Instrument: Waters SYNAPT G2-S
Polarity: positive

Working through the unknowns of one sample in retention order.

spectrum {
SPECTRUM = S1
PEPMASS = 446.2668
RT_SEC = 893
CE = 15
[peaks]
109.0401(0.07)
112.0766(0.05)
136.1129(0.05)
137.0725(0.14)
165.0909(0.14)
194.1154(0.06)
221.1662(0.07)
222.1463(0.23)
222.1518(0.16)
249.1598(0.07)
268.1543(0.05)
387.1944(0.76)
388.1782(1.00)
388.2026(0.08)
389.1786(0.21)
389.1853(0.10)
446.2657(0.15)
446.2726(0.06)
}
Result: Precursor loses C3H9N to 387.1944. By mass alone: 136.1129 C9H14N+.

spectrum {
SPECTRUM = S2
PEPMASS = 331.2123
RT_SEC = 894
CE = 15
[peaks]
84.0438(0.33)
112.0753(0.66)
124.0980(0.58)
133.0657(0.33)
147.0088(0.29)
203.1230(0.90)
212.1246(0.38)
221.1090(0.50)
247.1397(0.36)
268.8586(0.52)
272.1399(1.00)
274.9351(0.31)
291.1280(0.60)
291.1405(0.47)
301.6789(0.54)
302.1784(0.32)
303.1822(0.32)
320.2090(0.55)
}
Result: Precursor loses C2H4 to 303.1822, C3H9N to 272.1399.

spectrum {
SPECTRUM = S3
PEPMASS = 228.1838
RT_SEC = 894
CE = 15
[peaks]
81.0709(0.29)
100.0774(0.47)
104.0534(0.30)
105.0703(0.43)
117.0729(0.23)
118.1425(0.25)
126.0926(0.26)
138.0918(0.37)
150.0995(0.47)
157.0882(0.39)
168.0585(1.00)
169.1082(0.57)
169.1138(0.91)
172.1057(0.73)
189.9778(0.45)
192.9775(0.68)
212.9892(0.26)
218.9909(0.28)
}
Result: Precursor loses C3H9N to 169.1082. The spectrum may be mixed.

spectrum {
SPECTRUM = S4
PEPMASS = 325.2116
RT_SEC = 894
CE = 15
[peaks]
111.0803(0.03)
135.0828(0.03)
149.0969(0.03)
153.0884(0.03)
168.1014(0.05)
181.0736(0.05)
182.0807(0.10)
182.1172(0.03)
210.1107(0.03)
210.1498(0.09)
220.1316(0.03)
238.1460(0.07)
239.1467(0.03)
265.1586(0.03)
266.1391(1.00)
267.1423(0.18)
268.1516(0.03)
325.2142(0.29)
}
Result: Precursor loses C3H9N to 266.1391. Formula candidates: C17H29N2O4+, score 0.56. Assuming C17H29N2O4+: peaks explained: 266.1391 C14H20NO4+, 210.1498 C12H20NO2+, 182.0807 C9H12NO3+, 168.1014 C9H14NO2+.

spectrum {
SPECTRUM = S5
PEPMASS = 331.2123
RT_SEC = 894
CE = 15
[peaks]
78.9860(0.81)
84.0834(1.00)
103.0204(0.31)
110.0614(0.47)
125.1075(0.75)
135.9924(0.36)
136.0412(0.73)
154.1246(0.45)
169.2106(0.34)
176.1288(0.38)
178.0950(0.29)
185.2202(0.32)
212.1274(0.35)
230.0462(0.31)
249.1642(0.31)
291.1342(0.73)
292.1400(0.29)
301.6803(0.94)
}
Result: By mass alone: 125.1075 C7H13N2+, 110.0614 C6H8NO+.

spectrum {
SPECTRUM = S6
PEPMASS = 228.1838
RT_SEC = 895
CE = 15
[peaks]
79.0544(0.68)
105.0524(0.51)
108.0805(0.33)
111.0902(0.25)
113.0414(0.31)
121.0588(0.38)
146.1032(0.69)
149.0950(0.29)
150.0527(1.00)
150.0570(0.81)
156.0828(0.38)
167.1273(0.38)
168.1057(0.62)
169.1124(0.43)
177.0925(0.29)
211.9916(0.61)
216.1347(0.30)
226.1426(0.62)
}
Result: Not annotated. The spectrum may be mixed.

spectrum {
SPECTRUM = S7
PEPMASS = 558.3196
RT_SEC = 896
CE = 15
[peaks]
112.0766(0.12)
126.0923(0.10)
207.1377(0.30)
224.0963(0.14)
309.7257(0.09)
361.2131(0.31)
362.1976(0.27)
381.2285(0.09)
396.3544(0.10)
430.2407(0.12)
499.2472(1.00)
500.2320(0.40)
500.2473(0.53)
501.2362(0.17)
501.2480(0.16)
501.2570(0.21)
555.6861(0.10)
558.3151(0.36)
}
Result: Precursor loses C3H9N to 499.2472.

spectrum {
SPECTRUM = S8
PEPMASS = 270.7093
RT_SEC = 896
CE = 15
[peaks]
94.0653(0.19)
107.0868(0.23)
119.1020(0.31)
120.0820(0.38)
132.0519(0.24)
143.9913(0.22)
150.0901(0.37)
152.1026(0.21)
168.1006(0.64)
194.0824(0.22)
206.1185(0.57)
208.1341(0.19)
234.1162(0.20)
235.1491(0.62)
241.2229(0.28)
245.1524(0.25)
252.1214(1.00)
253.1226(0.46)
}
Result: No confident match or formula.

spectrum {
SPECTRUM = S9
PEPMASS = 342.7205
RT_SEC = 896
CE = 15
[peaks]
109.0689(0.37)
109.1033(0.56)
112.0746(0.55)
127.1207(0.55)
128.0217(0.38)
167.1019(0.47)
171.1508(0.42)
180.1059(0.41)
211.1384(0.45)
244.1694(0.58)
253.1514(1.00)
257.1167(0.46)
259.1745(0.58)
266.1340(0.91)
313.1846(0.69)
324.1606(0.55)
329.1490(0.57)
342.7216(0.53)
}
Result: By mass alone: 127.1207 C7H15N2+. The spectrum may be mixed.

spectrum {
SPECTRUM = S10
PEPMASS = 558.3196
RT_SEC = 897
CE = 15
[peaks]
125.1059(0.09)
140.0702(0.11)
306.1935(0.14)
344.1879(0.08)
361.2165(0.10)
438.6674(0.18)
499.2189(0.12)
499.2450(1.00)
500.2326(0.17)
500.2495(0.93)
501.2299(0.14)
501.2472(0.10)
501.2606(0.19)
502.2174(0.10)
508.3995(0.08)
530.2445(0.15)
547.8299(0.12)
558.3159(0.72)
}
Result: Precursor loses C3H9N to 499.2450. Formula candidates: C35H44NO5+, score 0.11.

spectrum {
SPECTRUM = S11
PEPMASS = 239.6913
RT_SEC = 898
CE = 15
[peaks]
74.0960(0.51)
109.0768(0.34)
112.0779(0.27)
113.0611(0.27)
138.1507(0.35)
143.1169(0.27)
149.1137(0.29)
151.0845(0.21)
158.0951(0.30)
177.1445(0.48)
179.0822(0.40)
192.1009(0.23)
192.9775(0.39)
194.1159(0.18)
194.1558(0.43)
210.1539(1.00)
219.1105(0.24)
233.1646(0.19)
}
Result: Unassigned.

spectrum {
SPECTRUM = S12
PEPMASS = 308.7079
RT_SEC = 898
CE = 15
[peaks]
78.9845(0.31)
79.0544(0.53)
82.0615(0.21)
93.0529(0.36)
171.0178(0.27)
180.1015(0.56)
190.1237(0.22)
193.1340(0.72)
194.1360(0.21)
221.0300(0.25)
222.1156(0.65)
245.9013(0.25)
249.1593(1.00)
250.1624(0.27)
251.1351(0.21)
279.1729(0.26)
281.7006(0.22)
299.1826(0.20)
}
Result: By mass alone: 93.0529 C3H9O3+, 79.0544 C6H7+. The spectrum may be mixed.

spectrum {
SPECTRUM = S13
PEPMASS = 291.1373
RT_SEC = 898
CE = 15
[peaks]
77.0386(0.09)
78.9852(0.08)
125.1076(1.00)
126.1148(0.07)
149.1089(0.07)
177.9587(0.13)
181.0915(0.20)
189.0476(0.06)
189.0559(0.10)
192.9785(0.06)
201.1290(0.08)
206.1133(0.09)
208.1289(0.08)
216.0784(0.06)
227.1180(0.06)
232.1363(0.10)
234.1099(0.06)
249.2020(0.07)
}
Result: By mass alone: 125.1076 C7H13N2+. Formula candidates: C12H23N2O4S+, score 0.15.

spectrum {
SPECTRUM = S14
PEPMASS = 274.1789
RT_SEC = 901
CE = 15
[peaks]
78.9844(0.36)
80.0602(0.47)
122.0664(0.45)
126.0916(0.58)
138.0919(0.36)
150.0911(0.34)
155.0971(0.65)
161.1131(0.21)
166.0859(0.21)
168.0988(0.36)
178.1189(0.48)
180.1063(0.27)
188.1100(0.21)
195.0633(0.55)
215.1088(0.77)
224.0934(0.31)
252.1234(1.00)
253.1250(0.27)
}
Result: No confident match or formula.

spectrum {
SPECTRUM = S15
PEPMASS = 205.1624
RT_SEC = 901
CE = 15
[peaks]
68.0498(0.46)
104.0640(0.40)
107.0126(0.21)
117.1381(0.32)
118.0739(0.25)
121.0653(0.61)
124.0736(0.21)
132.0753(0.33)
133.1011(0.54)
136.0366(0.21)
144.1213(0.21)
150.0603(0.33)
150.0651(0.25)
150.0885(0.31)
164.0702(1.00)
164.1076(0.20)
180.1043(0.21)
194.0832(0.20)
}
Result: Unknown.

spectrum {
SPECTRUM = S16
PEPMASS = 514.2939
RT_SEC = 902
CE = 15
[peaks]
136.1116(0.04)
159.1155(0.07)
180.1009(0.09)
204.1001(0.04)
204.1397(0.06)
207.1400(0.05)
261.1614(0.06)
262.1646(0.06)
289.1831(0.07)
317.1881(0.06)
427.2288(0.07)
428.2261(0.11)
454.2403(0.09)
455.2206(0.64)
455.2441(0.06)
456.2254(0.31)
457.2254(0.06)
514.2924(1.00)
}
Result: Precursor loses C3H9N to 455.2206.

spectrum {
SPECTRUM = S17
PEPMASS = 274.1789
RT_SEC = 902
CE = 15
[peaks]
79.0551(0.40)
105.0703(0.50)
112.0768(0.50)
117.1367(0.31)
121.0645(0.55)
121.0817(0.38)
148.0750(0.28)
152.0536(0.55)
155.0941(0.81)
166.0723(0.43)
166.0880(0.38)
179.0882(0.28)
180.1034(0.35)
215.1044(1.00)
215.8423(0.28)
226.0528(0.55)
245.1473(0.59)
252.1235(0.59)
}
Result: Precursor loses C3H9N to 215.1044. By mass alone: 117.1367 C6H17N2+, 112.0768 C6H10NO+, 79.0551 C6H7+.

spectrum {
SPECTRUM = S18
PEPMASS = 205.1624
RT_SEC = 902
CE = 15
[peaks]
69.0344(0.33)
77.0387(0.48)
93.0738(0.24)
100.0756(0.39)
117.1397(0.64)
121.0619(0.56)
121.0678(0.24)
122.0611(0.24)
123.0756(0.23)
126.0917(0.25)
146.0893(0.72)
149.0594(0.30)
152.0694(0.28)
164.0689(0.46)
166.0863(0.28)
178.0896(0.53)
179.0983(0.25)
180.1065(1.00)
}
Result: Precursor loses C3H9N to 146.0893.

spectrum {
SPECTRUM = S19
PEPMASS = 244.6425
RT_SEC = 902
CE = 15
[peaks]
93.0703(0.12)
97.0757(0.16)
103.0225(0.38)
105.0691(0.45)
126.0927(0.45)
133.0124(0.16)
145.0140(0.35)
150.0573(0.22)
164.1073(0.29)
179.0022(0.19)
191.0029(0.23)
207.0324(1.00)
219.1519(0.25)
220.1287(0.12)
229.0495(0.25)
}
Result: No confident match or formula.

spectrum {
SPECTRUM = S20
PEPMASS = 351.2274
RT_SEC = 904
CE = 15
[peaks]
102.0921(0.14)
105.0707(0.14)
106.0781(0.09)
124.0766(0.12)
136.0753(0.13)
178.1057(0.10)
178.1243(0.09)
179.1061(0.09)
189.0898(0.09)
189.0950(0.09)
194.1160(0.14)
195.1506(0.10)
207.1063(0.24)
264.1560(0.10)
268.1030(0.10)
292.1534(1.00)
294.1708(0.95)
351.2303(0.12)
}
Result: Precursor loses C3H9N to 292.1534. Formula candidates: C19H31N2O4+, score 0.36.

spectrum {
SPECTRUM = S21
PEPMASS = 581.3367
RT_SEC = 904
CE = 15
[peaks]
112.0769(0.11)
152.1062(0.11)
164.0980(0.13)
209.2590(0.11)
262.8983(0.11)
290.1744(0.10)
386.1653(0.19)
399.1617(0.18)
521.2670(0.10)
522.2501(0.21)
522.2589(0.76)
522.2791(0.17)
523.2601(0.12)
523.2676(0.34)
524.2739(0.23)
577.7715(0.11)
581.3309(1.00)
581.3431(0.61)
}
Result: Precursor loses C3H9N to 522.2589. By mass alone: 112.0769 C6H10NO+.

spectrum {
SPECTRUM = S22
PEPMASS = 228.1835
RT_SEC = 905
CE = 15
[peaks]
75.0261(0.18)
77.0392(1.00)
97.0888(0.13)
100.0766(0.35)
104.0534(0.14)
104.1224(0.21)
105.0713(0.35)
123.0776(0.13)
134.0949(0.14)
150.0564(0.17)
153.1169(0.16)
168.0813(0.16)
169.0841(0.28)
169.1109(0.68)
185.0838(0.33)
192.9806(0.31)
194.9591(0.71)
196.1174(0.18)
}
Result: Precursor loses C3H9N to 169.1109. The spectrum may be mixed.

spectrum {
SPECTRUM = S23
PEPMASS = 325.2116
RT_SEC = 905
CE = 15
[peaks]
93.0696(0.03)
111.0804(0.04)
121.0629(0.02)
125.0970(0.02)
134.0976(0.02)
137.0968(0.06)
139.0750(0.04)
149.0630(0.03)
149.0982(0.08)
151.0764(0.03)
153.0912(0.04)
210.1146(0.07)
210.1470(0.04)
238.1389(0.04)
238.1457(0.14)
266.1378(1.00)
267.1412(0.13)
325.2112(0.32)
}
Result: Precursor loses C3H9N to 266.1378. Formula candidates: C17H29N2O4+, score 0.29.

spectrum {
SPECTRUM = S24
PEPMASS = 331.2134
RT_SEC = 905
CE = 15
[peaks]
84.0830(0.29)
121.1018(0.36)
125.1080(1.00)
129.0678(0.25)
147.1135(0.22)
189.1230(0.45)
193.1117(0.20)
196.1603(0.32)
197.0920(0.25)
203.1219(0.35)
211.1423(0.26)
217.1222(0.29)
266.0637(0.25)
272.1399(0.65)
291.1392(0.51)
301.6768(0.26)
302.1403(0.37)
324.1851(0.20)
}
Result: Precursor loses C3H9N to 272.1399. By mass alone: 125.1080 C7H13N2+, 121.1018 C9H13+.

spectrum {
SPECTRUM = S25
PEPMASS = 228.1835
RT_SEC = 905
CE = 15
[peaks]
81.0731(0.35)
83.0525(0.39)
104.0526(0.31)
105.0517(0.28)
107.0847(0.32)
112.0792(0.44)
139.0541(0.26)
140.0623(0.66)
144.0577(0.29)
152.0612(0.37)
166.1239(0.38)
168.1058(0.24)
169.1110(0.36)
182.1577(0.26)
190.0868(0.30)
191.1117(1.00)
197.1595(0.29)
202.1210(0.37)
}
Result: Precursor loses C3H9N to 169.1110. The spectrum may be mixed.
